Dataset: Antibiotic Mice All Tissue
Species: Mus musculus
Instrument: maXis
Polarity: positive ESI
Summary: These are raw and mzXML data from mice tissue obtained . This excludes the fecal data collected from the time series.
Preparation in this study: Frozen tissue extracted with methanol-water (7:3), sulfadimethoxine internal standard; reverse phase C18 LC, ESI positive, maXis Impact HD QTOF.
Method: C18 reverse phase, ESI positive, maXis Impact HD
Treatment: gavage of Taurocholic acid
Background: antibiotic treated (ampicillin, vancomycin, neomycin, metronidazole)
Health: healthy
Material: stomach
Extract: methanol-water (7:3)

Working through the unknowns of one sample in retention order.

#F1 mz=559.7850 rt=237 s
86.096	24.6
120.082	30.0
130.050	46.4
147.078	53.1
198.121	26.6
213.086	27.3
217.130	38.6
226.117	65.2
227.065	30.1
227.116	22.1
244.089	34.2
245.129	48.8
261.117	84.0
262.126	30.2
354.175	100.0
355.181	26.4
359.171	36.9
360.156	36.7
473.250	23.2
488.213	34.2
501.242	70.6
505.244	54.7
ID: By mass alone: 130.050 C5H8NO3+, 120.082 C8H10N+, 86.096 C5H12N+. Often a marker: 120.082 (phenylalanine immonium), 86.096 (leucine or isoleucine immonium); isomers are possible.

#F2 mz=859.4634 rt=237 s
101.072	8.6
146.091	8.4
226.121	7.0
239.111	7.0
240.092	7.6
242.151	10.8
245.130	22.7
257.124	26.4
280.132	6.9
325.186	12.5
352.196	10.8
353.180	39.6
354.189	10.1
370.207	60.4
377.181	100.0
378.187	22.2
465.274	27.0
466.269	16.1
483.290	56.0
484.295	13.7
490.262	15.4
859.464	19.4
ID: By mass alone: 146.091 C5H12N3O2+, 101.072 C4H9N2O+.

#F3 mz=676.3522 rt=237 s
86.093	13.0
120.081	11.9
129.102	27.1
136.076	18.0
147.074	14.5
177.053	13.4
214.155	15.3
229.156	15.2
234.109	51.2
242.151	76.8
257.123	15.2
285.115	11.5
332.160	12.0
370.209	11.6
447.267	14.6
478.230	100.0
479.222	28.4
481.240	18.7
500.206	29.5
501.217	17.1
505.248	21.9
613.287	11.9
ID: By mass alone: 120.081 C8H10N+.
